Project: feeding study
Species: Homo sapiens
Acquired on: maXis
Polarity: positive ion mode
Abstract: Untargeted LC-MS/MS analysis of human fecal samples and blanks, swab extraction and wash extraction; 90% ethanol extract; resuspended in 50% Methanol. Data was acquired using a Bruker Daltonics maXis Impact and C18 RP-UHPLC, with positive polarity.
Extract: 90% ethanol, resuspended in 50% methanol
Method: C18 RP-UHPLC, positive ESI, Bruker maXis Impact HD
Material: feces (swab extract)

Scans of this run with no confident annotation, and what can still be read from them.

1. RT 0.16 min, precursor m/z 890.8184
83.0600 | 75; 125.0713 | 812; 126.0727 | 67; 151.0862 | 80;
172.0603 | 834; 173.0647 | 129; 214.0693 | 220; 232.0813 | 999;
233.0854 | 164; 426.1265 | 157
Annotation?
Low-mass fragments fit 125.0713 C6H9N2O+, 83.0600 C4H7N2+. Formula: undetermined. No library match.

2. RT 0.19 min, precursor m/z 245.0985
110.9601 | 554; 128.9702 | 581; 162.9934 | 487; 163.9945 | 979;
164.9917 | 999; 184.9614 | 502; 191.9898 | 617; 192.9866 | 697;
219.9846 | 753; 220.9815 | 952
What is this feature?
Formula: undetermined. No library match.

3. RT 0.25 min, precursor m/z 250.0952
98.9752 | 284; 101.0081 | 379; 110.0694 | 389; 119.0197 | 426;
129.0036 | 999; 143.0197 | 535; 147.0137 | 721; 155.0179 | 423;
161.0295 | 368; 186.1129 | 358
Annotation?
Ion formula probably C10H17KN3O2+. This ion alone may not settle the call. Some main peaks are unassigned, so the spectrum may be mixed.

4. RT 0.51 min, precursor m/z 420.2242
120.0811 | 35; 167.1181 | 28; 195.1131 | 573 C10H15N2O2+; 196.1161 | 71;
238.1188 | 999 C11H16N3O3+; 239.1218 | 104; 255.1463 | 42
Best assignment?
Ion C20H30N5O5+, likely [M+H]+ of C20H29N5O5; structure open. Class: Carboxylic acids and derivatives. (p = 0.86).
Candidates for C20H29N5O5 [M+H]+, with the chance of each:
- NC(=O)NCCCC(NC(=O)C1CCCN1)C(=O)NC(Cc1ccccc1)C(=O)O (in silico), p=0.12
- something else, p=0.88

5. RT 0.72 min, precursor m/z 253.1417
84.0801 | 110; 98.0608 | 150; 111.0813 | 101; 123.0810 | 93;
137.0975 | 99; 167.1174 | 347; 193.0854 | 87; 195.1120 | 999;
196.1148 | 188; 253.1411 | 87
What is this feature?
Low-mass fragments fit 111.0813 C7H11O+, 84.0801 C5H10N+. Formula: undetermined. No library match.

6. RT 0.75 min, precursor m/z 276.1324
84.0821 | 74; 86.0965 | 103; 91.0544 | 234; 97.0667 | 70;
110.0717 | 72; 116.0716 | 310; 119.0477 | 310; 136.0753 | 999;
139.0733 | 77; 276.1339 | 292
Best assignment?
Low-mass fragments fit 116.0716 C5H10NO2+, 91.0544 C7H7+, 86.0965 C5H12N+. Formula: undetermined. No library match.

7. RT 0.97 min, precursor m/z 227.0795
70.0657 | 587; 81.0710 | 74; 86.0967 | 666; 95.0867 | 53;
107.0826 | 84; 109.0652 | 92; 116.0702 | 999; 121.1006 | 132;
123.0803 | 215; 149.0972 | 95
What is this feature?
Low-mass fragments fit 116.0702 C5H10NO2+, 86.0967 C5H12N+, 81.0710 C6H9+, 70.0657 C4H8N+. Candidate ion formulas, none certain: C6H16N2O5P+ 0.23. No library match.

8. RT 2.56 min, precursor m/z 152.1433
79.0552 | 101 C6H7+; 91.0541 | 67; 93.0717 | 98; 107.0874 | 105;
122.0187 | 50; 135.1170 | 999 C10H15+; 136.1183 | 124
Annotation?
Ion formula probably C10H18N+. A better scan would help confirm this. (p = 0.87)

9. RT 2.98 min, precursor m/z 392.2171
70.0661 | 135 C4H8N+; 86.0964 | 308 C5H12N+; 116.0713 | 307 C5H10NO2+; 120.0811 | 149 C8H10N+;
136.0762 | 999 C8H10NO+; 157.0992 | 69; 198.0869 | 54 C8H12N3O3+; 249.1599 | 181 C14H21N2O2+;
319.1599 | 60; 389.1736 | 110
Best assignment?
[M+H]+ of C20H29N3O5; a weak lead is Tyr-Ile-Pro, CCC(C)C(NC(=O)C(N)Cc1ccc(O)cc1)C(=O)N1CCCC1C(=O)O or something close to it. Class: Carboxylic acids and derivatives. (p = 0.52).
Candidates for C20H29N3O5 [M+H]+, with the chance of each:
- Tyr-Ile-Pro, CCC(C)C(NC(=O)C(N)Cc1ccc(O)cc1)C(=O)N1CCCC1C(=O)O, p=0.24
- Tyr-Leu-Pro, CC(C)CC(NC(=O)C(N)Cc1ccc(O)cc1)C(=O)N1CCCC1C(=O)O, p=0.05
- Leu-Tyr-Pro, CC(C)CC(N)C(=O)NC(Cc1ccc(O)cc1)C(=O)N1CCCC1C(=O)O, p=0.03
- Ile-Tyr-Pro, CCC(C)C(N)C(=O)NC(Cc1ccc(O)cc1)C(=O)N1CCCC1C(=O)O, p=0.03
- something else, p=0.65

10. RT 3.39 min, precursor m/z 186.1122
83.0860 | 164 C6H11+; 98.0966 | 128 C6H12N+; 111.0453 | 93; 125.0593 | 176 C7H9O2+;
126.0915 | 999 C7H12NO+; 127.0386 | 228 C6H7O3+; 139.0395 | 132; 154.0634 | 191;
155.0341 | 229; 170.0563 | 114
What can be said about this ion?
Ion C9H16NO3+, likely [M+H]+ of C9H15NO3; structure open. (p = 0.84)

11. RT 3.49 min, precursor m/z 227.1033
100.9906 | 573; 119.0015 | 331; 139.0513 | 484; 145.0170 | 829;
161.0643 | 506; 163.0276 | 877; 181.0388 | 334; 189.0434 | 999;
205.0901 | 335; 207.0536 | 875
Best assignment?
Formula: undetermined. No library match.

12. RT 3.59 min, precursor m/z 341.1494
86.0973 | 210 C5H12N+; 110.0723 | 128; 130.0650 | 408 C9H8N+; 137.0594 | 999;
138.0621 | 110; 144.0797 | 93 C10H10N+; 146.0583 | 180; 185.1643 | 101;
188.0698 | 336 C11H10NO2+; 264.1021 | 140 C17H14NO2+
Which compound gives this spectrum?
Tentatively COc1cc(CNC(Cc2c[nH]c3ccccc23)C(=O)O)ccc1O (C19H20N2O4, [M+H]+). (p = 0.55).
Candidates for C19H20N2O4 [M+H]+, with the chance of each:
- COc1cc(CNC(Cc2c[nH]c3ccccc23)C(=O)O)ccc1O, p=0.55
- something else, p=0.45

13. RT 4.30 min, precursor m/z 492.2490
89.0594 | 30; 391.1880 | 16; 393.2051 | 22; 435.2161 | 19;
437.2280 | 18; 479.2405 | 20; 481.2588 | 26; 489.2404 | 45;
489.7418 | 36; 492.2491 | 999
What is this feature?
Low-mass fragments fit 89.0594 C4H9O2+. Formula: undetermined. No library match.

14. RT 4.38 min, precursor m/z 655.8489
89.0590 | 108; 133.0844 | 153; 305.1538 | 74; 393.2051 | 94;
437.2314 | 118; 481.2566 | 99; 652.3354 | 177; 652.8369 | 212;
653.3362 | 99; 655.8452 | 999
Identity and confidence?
Low-mass fragments fit 89.0590 C4H9O2+. Formula: undetermined. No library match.

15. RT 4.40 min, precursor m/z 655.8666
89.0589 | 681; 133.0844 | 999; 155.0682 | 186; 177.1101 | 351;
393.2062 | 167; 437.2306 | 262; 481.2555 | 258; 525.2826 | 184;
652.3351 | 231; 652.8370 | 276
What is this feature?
Low-mass fragments fit 89.0589 C4H9O2+. Formula: undetermined. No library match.

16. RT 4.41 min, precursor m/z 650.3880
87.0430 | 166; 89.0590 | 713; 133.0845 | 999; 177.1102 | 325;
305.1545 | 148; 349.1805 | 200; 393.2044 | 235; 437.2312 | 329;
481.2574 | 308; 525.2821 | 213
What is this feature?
Low-mass fragments fit 89.0590 C4H9O2+, 87.0430 C4H7O2+. Formula: undetermined. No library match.

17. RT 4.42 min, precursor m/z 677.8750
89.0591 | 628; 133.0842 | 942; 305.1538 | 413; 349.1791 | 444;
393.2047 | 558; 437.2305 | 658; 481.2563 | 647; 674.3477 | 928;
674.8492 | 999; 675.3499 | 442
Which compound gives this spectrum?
Low-mass fragments fit 89.0591 C4H9O2+. Formula: undetermined. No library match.

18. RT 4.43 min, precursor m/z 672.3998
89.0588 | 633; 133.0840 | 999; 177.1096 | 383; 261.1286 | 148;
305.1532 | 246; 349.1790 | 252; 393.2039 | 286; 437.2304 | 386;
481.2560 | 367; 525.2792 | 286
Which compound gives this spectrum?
Low-mass fragments fit 89.0588 C4H9O2+. Formula: undetermined. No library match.

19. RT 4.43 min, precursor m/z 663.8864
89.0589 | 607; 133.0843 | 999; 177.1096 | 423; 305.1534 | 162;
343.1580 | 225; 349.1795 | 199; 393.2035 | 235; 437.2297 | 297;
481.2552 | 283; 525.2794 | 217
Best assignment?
Low-mass fragments fit 89.0589 C4H9O2+. Formula: undetermined. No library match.

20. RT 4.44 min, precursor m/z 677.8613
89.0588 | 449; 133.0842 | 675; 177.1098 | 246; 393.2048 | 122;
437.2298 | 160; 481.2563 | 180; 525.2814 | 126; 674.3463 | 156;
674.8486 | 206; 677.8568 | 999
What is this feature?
Low-mass fragments fit 89.0588 C4H9O2+. Formula: undetermined. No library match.

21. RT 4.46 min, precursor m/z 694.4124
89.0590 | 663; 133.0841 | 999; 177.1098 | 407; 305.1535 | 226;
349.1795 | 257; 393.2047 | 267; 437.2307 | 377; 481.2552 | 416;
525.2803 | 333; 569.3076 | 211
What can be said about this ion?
Low-mass fragments fit 89.0590 C4H9O2+. Formula: undetermined. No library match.

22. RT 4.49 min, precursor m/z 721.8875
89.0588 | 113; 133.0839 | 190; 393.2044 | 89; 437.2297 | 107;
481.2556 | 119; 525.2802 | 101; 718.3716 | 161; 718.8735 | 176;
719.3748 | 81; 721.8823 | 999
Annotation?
Low-mass fragments fit 89.0588 C4H9O2+. Formula: undetermined. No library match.

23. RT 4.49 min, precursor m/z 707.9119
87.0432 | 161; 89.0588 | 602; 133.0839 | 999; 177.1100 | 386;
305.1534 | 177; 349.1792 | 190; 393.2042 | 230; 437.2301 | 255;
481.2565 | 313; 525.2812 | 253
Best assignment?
Low-mass fragments fit 89.0588 C4H9O2+, 87.0432 C4H7O2+. Formula: undetermined. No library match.

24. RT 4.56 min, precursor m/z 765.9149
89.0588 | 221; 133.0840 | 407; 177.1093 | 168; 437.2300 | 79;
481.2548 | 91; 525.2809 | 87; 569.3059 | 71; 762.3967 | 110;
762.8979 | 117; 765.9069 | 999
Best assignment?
Low-mass fragments fit 89.0588 C4H9O2+. Formula: undetermined. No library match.

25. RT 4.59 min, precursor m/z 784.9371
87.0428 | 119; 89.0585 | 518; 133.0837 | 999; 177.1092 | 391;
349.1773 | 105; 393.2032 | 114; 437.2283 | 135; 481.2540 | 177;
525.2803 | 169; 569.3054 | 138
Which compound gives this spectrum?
Low-mass fragments fit 89.0585 C4H9O2+, 87.0428 C4H7O2+. Formula: undetermined. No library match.

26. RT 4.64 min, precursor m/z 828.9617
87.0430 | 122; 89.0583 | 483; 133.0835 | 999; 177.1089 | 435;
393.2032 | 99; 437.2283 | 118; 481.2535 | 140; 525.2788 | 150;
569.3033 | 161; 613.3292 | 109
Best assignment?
Low-mass fragments fit 89.0583 C4H9O2+, 87.0430 C4H7O2+. Formula: undetermined. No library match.

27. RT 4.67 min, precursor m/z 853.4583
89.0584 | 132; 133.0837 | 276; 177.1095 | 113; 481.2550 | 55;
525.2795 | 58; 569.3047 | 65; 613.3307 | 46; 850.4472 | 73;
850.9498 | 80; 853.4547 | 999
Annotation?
Low-mass fragments fit 89.0584 C4H9O2+. Formula: undetermined. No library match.

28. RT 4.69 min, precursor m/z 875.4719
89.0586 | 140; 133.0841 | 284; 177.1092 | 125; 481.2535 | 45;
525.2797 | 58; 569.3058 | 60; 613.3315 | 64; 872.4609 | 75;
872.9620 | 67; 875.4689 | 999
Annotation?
Low-mass fragments fit 89.0586 C4H9O2+. Formula: undetermined. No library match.

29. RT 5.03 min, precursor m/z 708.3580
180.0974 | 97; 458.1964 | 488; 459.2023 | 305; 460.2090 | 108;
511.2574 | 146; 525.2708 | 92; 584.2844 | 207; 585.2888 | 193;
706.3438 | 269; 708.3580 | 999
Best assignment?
Candidate ion formulas, none certain: C36H54NO13+ 0.19. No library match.

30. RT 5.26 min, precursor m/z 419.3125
143.0853 | 538 C11H11+; 145.1007 | 567 C11H13+; 169.1012 | 545 C13H13+; 171.1174 | 475 C13H15+;
183.1154 | 503 C14H15+; 225.1631 | 509 C17H21+; 239.1775 | 487; 251.1779 | 999;
365.2793 | 957; 383.2914 | 875 C26H39O2+
What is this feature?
The ion is C26H43O4+. Class: Steroids and steroid derivatives. (p = 0.98)
